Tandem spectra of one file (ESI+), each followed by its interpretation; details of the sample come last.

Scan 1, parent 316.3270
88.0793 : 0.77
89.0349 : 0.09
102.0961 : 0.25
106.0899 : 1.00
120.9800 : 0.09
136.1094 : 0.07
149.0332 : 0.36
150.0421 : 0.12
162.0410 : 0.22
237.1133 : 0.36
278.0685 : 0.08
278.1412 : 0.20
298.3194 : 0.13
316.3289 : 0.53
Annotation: Not annotated. RT 14.1 min.

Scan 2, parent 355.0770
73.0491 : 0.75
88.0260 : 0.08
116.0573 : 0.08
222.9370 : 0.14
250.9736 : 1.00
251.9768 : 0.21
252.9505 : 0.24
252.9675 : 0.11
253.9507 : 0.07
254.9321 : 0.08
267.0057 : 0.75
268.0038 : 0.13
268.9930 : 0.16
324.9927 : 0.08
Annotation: Reads as inorganic or metal-containing ion. (p = 0.80). RT 13.4 min.

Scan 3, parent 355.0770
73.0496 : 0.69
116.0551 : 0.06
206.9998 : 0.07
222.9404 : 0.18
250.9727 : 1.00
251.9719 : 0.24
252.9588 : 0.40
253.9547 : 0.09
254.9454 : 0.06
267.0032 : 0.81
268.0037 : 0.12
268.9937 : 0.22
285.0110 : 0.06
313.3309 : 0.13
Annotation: Reads as inorganic or metal-containing ion. (p = 0.80). RT 13.3 min.

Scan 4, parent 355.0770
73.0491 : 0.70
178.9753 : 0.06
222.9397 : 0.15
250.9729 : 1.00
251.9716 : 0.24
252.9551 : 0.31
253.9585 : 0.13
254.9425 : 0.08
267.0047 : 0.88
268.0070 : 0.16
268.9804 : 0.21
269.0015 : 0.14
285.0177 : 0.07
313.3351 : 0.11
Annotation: Reads as inorganic or metal-containing ion. (p = 0.80). RT 13.3 min.

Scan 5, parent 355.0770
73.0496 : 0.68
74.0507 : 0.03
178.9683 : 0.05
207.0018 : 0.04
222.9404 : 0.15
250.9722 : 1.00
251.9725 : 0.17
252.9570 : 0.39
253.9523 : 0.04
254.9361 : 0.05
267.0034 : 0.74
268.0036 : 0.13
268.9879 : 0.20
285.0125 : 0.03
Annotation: Reads as inorganic or metal-containing ion. (p = 0.80). RT 13.2 min.

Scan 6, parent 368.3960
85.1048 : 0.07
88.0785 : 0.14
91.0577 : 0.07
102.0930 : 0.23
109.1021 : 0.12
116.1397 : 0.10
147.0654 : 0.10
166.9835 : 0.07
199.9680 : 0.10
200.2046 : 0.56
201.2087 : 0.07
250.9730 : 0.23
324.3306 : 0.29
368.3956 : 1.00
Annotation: Fragments with one fitting formula: 109.1021 C8H13+. RT 14.1 min.

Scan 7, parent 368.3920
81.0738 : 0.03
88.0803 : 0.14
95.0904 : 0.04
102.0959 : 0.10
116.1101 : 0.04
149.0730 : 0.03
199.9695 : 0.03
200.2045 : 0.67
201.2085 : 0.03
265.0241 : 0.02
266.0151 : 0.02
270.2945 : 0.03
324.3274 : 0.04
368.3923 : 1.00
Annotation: Ion formula probably C24H50NO+. RT 14.1 min.

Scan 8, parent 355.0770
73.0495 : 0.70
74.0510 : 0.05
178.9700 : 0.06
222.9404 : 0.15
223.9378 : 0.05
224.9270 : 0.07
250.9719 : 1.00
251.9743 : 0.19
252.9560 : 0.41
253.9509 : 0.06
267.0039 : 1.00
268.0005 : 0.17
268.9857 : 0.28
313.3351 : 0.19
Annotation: Reads as inorganic or metal-containing ion. (p = 0.80). RT 13.3 min.

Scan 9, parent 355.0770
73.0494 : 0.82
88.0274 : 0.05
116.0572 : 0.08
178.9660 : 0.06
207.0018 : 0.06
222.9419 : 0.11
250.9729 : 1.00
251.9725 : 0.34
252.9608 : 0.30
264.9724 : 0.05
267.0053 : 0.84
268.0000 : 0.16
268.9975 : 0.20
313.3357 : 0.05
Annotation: Reads as inorganic or metal-containing ion. (p = 0.80). RT 13.3 min.

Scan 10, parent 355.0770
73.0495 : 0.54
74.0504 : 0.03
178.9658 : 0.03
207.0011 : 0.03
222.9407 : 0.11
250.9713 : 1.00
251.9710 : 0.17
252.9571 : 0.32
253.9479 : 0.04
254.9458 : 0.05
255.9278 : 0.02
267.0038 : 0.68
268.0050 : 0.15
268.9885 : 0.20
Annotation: Reads as inorganic or metal-containing ion. (p = 0.80). RT 13.2 min.

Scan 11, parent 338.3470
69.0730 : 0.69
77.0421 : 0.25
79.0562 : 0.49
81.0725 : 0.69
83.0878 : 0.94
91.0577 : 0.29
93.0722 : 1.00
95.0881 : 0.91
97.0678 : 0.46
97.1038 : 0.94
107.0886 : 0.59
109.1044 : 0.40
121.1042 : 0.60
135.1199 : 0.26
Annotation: Unassigned. RT 13.2 min.

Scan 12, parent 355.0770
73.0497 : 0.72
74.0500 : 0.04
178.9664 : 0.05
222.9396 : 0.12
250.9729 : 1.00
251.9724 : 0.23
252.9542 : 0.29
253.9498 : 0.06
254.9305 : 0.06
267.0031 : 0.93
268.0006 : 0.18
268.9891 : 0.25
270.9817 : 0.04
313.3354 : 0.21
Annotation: Reads as inorganic or metal-containing ion. (p = 0.80). RT 13.3 min.

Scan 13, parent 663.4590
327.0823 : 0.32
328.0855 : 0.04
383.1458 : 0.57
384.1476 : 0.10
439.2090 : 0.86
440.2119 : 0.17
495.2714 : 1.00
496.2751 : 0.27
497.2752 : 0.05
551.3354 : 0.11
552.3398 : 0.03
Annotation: The ion is C42H64O4P+. This scan alone may not settle the call. RT 14.0 min.

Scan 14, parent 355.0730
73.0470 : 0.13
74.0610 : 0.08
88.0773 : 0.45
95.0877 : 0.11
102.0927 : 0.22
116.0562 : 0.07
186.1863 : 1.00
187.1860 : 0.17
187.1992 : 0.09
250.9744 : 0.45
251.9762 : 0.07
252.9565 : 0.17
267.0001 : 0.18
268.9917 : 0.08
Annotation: Fragments with one fitting formula: 102.0927 C5H12NO+, 74.0610 C3H8NO+. RT 13.4 min.

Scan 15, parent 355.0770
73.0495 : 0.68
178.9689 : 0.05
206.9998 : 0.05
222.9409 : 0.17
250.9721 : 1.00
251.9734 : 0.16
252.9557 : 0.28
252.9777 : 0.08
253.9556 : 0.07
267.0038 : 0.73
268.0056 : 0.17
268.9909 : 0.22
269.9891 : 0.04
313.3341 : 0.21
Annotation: Reads as inorganic or metal-containing ion. (p = 0.80). RT 13.3 min.

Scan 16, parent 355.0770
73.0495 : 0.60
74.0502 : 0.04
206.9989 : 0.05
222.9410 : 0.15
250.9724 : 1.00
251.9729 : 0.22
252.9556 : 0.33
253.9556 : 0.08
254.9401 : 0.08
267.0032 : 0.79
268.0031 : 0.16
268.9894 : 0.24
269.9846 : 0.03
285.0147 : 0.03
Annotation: Reads as inorganic or metal-containing ion. (p = 0.80). RT 13.2 min.

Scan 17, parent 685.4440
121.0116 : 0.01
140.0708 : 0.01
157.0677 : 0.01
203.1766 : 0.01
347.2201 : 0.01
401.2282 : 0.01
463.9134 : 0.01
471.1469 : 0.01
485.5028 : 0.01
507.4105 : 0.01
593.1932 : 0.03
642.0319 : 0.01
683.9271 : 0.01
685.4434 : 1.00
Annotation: Ion formula probably C42H63NaO4P+. Another ion of the same compound would help confirm this. RT 14.0 min.

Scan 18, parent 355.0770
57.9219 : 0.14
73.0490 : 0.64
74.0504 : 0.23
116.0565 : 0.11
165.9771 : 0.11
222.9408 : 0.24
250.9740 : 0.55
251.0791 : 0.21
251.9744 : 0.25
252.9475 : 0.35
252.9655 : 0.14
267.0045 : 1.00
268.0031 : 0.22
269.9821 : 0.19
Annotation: Reads as inorganic or metal-containing ion. This scan alone may not settle the call. (p = 0.78). RT 13.4 min.

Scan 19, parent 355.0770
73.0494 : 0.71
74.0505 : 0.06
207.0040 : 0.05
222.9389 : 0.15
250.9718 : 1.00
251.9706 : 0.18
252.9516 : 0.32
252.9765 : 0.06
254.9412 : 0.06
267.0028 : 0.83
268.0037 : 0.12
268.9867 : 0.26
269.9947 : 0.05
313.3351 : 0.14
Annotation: Reads as inorganic or metal-containing ion. (p = 0.80). RT 13.2 min.

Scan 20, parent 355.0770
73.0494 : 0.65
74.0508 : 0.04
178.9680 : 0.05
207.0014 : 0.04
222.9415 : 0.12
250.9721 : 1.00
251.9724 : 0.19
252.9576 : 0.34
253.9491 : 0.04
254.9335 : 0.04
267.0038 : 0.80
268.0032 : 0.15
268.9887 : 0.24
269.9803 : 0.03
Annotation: Reads as inorganic or metal-containing ion. (p = 0.80). RT 13.2 min.

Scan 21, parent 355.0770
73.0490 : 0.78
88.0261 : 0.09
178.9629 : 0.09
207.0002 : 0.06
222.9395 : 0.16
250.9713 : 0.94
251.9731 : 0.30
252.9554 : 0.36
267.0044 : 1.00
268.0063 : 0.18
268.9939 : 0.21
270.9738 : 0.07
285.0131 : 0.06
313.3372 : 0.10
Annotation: Reads as inorganic or metal-containing ion. (p = 0.80). RT 13.3 min.

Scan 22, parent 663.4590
327.0824 : 0.35
328.0860 : 0.04
383.1451 : 0.60 (C22H24O4P+)
384.1487 : 0.09
439.2083 : 0.94 (C26H32O4P+)
440.2109 : 0.22
495.2716 : 1.00 (C30H40O4P+)
496.2752 : 0.32
497.2780 : 0.04
551.3349 : 0.12 (C34H48O4P+)
552.3364 : 0.03
Annotation: Likely Tris(2,4-di-tert-butylphenyl)phosphate, CC(C)(C)c1ccc(OP(=O)(Oc2ccc(C(C)(C)C)cc2C(C)(C)C)Oc2ccc(C(C)(C)C)cc2C(C)(C)C)c(C(C)(C)C)c1 (C42H63O4P, [M+H]+). (p = 0.82). RT 13.8 min.
Structure candidates for C42H63O4P [M+H]+, most likely first: Tris(2,4-di-tert-butylphenyl)phosphate, CC(C)(C)c1ccc(OP(=O)(Oc2ccc(C(C)(C)C)cc2C(C)(C)C)Oc2ccc(C(C)(C)C)cc2C(C)(C)C)c(C(C)(C)C)c1: 0.82 | other: 0.18

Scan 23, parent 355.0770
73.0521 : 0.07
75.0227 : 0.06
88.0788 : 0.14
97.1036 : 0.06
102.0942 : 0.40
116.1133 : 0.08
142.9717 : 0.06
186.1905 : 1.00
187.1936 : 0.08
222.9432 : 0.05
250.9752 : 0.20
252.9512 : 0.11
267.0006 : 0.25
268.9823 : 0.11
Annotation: Reads as inorganic or metal-containing ion. This scan alone may not settle the call. (p = 0.78). RT 13.5 min.

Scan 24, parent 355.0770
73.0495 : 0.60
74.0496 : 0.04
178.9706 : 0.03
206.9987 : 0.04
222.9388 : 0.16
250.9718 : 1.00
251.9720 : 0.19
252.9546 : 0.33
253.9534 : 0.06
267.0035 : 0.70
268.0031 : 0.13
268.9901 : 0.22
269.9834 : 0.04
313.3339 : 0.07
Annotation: Reads as inorganic or metal-containing ion. (p = 0.80). RT 13.2 min.

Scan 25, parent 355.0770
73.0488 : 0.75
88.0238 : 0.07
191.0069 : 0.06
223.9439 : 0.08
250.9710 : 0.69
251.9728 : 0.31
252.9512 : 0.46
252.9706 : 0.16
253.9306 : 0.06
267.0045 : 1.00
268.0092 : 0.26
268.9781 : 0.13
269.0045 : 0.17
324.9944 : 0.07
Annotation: Reads as inorganic or metal-containing ion. (p = 0.80). RT 13.4 min.

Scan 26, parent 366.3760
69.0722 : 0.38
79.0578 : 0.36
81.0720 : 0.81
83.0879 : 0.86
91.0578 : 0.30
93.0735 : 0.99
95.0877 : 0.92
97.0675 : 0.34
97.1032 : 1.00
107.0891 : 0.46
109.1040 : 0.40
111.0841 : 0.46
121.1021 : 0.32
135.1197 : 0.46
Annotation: Ion C24H48NO+, likely [M+H]+ of C24H47NO; structure open. Much of the strong signal is not assigned to this ion. RT 14.6 min.

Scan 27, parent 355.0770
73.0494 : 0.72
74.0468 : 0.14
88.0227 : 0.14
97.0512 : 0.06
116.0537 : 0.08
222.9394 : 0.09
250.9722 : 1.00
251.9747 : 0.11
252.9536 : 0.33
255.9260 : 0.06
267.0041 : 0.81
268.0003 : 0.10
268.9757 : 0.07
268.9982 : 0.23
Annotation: Reads as inorganic or metal-containing ion. (p = 0.80). RT 13.4 min.

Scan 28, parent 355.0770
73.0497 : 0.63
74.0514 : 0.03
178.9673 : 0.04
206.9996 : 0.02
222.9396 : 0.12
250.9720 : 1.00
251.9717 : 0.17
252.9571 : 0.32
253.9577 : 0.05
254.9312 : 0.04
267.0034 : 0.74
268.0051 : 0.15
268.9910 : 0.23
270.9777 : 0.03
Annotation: Reads as inorganic or metal-containing ion. (p = 0.80). RT 13.2 min.

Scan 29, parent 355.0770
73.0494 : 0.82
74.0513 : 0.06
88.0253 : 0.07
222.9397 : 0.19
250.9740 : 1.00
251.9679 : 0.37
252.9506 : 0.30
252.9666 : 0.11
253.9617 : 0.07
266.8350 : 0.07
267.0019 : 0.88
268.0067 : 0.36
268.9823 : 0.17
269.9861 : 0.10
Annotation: Reads as inorganic or metal-containing ion. (p = 0.80). RT 13.3 min.

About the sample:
MS platform: Xevo G2 Q-Tof
Preparation in this study: Extracts from agar cultures analysed by LC-MS on a Xevo G2 Q-Tof, centroid data; three injections per sample.
Medium: PDA
Run type: medium control
Data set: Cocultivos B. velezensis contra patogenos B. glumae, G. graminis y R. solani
Tags: coculture
